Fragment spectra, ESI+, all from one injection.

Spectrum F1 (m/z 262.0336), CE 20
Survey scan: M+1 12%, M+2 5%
productMz:60.0792; abundance:5
productMz:77.0390; abundance:4; assignment:C6H5+ phenyl
productMz:91.0533; abundance:10; assignment:C7H7+ benzyl/tropylium
productMz:95.0472; abundance:5; assignment:C6H7O+
productMz:107.0463; abundance:8
productMz:119.0476; abundance:27; assignment:C8H7O+
productMz:123.0408; abundance:7
productMz:136.0733; abundance:100; assignment:C8H10NO+ tyrosine immonium
productMz:137.0768; abundance:9
productMz:147.0417; abundance:5
productMz:165.0526; abundance:10; assignment:C9H9O3+ loss of H3NO3S
productMz:216.0296; abundance:57; assignment:C8H10NO4S+ loss of CH2O2
productMz:217.0327; abundance:6
ID: Likely tyrosine O-sulfate, NC(Cc1ccc(OS(=O)(=O)O)cc1)C(=O)O (C9H11NO6S, [M+H]+). Likely class: Carboxylic acids and derivatives. RT = 4.4 min.
Chance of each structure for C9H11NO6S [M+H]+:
  75% tyrosine O-sulfate, NC(Cc1ccc(OS(=O)(=O)O)cc1)C(=O)O
  25% none of these

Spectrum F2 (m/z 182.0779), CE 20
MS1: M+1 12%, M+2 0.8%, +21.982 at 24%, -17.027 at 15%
productMz:44.0358; abundance:12
productMz:51.0223; abundance:52; assignment:C4H3+
productMz:55.9332; abundance:33
productMz:57.0428; abundance:51
productMz:65.0384; abundance:41; assignment:C5H5+
productMz:91.9077; abundance:11
productMz:119.0661; abundance:11
productMz:119.1433; abundance:11
productMz:123.0661; abundance:70
productMz:136.0750; abundance:100; assignment:C8H10NO+ loss of CH2O2
productMz:138.1702; abundance:11
productMz:147.0906; abundance:62
productMz:166.1034; abundance:49
ID: Ion C9H12NO3+, likely [M+H]+ of C9H11NO3; structure open. A better scan would help confirm this. RT = 4.4 min.
Chance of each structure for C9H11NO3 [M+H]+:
  43% 3-Hydroxyphenylalanine, NC(Cc1cccc(O)c1)C(=O)O
  3% Tyrosine, NC(Cc1ccc(O)cc1)C(=O)O
  3% o-Tyrosine, NC(Cc1ccccc1O)C(=O)O
  51% none of these

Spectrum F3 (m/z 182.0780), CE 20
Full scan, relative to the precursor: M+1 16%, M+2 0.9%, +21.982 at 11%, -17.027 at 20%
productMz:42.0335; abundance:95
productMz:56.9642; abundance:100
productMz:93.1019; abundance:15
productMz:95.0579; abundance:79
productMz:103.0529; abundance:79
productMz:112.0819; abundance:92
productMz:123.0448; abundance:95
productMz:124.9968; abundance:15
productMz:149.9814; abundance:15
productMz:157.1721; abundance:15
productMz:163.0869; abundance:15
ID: The ion is C9H12NO3+. A better scan would help confirm this. RT = 4.4 min

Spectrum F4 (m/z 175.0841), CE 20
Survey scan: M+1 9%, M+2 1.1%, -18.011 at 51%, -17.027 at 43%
productMz:43.0164; abundance:13; assignment:C2H3O+
productMz:44.0203; abundance:36
productMz:51.0211; abundance:32; assignment:C4H3+
productMz:51.0425; abundance:25
productMz:53.0380; abundance:77; assignment:C4H5+
productMz:57.0447; abundance:27; assignment:C2H5N2+
productMz:63.0009; abundance:23
productMz:67.0413; abundance:27
productMz:104.0468; abundance:51
productMz:130.0636; abundance:56; assignment:C9H8N+ loss of CH3NO
productMz:132.0426; abundance:100; assignment:C8H6NO+ loss of C2H5N
productMz:146.0582; abundance:25; assignment:C9H8NO+ loss of CH3N
productMz:157.0757; abundance:65; assignment:C10H9N2+ loss of H2O
productMz:158.0564; abundance:70
productMz:172.9091; abundance:6
ID: Tentative composition C10H11N2O+. A better scan would help confirm this. RT = 4.4 min

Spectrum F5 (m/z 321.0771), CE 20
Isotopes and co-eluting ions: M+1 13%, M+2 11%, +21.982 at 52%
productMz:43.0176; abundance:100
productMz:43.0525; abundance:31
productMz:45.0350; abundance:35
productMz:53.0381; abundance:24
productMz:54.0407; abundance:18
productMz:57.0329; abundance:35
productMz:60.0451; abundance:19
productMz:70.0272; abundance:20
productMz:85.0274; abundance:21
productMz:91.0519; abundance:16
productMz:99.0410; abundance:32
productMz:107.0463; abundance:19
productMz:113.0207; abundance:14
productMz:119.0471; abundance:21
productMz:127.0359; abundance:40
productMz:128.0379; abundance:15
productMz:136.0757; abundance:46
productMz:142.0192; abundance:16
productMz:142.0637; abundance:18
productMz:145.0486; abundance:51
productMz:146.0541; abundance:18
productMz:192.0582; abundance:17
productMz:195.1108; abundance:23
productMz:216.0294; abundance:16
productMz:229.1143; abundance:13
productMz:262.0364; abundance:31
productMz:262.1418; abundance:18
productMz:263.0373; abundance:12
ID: Tentative composition C12H17O10+. A better scan would help confirm this. RT = 4.4 min

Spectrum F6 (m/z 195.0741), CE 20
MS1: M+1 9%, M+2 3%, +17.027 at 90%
productMz:40.0402; abundance:9
productMz:43.0174; abundance:63; assignment:C2H3O+
productMz:43.0600; abundance:53
productMz:44.0491; abundance:29; assignment:C2H6N+
productMz:55.0528; abundance:46; assignment:C4H7+
productMz:64.8890; abundance:9
productMz:70.0646; abundance:100; assignment:C4H8N+
productMz:82.1067; abundance:9
productMz:94.0339; abundance:29
productMz:121.0449; abundance:9
productMz:125.0704; abundance:63; assignment:C6H9N2O+ loss of C3H2O2
productMz:153.0630; abundance:61
productMz:171.1486; abundance:9
productMz:176.0763; abundance:9
productMz:180.9956; abundance:9
productMz:189.8339; abundance:9
productMz:195.0734; abundance:43; assignment:precursor
ID: Tentative composition C9H11N2O3+. This ion alone may not settle the call. RT = 4.4 min

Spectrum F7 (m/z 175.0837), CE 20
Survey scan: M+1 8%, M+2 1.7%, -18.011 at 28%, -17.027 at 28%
productMz:43.0279; abundance:42
productMz:44.0588; abundance:6
productMz:51.0222; abundance:100; assignment:C4H3+
productMz:53.0382; abundance:33; assignment:C4H5+
productMz:54.0428; abundance:43
productMz:57.0432; abundance:64; assignment:C2H5N2+
productMz:77.0364; abundance:44; assignment:C6H5+ loss of C4H6N2O
productMz:83.9398; abundance:6
productMz:87.0426; abundance:20
productMz:92.0480; abundance:22; assignment:C6H6N+ loss of C4H5NO
productMz:126.9531; abundance:6
productMz:130.0637; abundance:30; assignment:C9H8N+ loss of CH3NO
productMz:131.0656; abundance:24
productMz:132.0397; abundance:72
productMz:157.0714; abundance:62
productMz:158.0583; abundance:41; assignment:C10H8NO+ loss of NH3
ID: Tentative composition C10H11N2O+. A better scan would help confirm this. RT = 4.4 min

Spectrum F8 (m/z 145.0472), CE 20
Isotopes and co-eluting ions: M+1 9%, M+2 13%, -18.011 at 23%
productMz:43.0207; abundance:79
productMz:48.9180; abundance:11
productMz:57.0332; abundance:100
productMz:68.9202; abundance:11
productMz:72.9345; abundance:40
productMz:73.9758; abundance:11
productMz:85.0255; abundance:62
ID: The ion is C6H9O4+. A better scan would help confirm this. Much of the strong signal is not assigned to this ion. RT = 4.4 min

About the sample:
Sample origin: Homo sapiens
Mass spectrometer: Bruker TIMS tof MS
Preparation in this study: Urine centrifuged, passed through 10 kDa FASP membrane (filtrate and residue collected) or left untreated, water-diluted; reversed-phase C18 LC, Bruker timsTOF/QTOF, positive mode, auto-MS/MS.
Material: urine
Extract: untreated raw urine
Sample: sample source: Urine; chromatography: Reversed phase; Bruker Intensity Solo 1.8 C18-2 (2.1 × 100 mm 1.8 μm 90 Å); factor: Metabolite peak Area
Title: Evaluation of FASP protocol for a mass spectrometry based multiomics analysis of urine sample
